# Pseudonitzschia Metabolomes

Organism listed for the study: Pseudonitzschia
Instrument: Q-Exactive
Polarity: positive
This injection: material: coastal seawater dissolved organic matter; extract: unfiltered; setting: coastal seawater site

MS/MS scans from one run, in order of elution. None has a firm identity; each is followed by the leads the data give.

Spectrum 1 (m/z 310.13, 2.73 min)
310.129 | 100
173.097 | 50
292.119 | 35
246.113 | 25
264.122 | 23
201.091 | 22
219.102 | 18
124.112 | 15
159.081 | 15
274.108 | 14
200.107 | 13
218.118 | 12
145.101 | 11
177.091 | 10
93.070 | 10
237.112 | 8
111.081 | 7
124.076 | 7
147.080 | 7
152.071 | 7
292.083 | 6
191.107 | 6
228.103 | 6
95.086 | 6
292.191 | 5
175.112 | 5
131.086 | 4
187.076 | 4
Low-mass fragments fit 145.101 C11H13+, 131.086 C10H11+, 124.112 C8H14N+, 124.076 C7H10NO+, 95.086 C7H11+, 93.070 C7H9+.

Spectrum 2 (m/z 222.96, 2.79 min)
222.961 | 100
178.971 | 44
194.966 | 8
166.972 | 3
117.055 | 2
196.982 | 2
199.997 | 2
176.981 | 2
Reads as inorganic or metal-containing ion.

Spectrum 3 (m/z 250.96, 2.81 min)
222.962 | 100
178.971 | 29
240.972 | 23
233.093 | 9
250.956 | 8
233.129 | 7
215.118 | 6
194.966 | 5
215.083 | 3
Reads as inorganic or metal-containing ion.

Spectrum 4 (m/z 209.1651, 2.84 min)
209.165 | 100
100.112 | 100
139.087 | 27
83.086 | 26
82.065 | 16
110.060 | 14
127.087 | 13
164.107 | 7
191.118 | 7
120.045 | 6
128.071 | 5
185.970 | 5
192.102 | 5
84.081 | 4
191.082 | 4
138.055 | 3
Low-mass fragments fit 100.112 C6H14N+, 83.086 C6H11+, 82.065 C5H8N+.

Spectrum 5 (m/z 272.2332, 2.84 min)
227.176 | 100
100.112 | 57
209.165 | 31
Low-mass fragments fit 100.112 C6H14N+.

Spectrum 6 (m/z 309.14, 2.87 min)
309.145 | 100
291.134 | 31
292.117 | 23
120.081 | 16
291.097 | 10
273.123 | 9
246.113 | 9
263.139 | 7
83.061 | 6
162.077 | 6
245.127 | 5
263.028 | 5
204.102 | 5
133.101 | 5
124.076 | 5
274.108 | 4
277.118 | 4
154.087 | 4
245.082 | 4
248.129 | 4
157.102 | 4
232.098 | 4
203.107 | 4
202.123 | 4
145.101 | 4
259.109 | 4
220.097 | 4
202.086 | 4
Low-mass fragments fit 157.102 C12H13+, 145.101 C11H13+, 124.076 C7H10NO+, 120.081 C8H10N+, 83.061 C4H7N2+. Commonly read as 120.081 (phenylalanine immonium), though other structures fit.

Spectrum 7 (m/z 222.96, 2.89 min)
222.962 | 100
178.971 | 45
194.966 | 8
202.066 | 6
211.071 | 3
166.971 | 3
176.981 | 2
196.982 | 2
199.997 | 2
Reads as inorganic or metal-containing ion.

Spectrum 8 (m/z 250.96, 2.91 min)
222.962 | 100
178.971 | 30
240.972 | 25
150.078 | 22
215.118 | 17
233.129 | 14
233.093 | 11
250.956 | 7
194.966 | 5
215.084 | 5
Reads as inorganic or metal-containing ion.

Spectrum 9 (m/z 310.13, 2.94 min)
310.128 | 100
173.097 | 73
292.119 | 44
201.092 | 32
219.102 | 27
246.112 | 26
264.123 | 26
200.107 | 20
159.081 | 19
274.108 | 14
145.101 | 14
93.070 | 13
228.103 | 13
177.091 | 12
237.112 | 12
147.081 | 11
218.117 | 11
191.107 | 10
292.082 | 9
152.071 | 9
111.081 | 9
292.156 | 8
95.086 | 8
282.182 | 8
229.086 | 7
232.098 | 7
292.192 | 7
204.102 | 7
Low-mass fragments fit 152.071 C8H10NO2+, 145.101 C11H13+, 95.086 C7H11+, 93.070 C7H9+.

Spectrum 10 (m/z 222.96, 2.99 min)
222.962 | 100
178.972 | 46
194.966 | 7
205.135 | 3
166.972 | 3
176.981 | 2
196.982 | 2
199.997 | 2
Reads as inorganic or metal-containing ion.

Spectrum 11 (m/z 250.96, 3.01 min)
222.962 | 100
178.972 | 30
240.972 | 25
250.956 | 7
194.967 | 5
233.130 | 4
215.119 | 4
Reads as inorganic or metal-containing ion.

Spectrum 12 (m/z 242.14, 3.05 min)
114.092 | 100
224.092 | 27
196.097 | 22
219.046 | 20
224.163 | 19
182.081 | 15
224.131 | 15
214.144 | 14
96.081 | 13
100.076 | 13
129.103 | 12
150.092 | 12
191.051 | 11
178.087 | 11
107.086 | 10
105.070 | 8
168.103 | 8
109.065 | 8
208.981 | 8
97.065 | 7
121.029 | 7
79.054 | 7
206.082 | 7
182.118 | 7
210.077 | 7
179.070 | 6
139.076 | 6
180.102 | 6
Low-mass fragments fit 150.092 C9H12NO+, 139.076 C8H11O2+, 109.065 C7H9O+, 107.086 C8H11+, 105.070 C8H9+, 97.065 C6H9O+, 96.081 C6H10N+, 79.054 C6H7+.

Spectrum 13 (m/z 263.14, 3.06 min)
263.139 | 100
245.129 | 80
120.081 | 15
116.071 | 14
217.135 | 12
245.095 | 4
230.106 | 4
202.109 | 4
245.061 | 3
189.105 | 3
Low-mass fragments fit 120.081 C8H10N+, 116.071 C5H10NO2+. Commonly read as 120.081 (phenylalanine immonium), though other structures fit.

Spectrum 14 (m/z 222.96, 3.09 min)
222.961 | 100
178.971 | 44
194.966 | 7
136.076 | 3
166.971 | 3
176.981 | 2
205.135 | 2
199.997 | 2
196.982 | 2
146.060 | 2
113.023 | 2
Reads as inorganic or metal-containing ion. This scan alone may not settle the call.

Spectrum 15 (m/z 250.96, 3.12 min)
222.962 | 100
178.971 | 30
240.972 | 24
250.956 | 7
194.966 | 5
Reads as inorganic or metal-containing ion.

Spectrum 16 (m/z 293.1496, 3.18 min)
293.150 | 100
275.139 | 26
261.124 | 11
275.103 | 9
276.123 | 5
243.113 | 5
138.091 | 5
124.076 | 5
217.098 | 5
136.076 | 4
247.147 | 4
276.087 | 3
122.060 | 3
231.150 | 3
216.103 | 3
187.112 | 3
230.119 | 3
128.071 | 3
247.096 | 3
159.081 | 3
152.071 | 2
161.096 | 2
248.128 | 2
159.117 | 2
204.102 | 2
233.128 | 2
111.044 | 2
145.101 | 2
Low-mass fragments fit 159.117 C12H15+, 145.101 C11H13+, 136.076 C8H10NO+, 122.060 C7H8NO+. Commonly read as 136.076 (tyrosine immonium), though other structures fit.

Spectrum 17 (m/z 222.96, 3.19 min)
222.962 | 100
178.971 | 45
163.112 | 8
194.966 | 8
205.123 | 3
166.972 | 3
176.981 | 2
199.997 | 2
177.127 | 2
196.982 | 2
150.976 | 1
Reads as inorganic or metal-containing ion.

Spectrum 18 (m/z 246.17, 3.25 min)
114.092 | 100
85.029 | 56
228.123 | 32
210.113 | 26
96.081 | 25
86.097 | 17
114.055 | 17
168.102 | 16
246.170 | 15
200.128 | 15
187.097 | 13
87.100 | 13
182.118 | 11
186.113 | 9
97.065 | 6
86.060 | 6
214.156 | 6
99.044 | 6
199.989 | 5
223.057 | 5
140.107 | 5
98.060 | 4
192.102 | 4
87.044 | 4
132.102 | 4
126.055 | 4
Low-mass fragments fit 114.055 C5H8NO2+, 96.081 C6H10N+, 86.097 C5H12N+, 86.060 C4H8NO+, 85.029 C4H5O2+. Commonly read as 86.097 (leucine or isoleucine immonium), though other structures fit.

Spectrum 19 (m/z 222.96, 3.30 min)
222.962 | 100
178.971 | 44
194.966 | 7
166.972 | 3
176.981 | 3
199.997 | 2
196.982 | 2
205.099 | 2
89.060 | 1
Reads as inorganic or metal-containing ion.
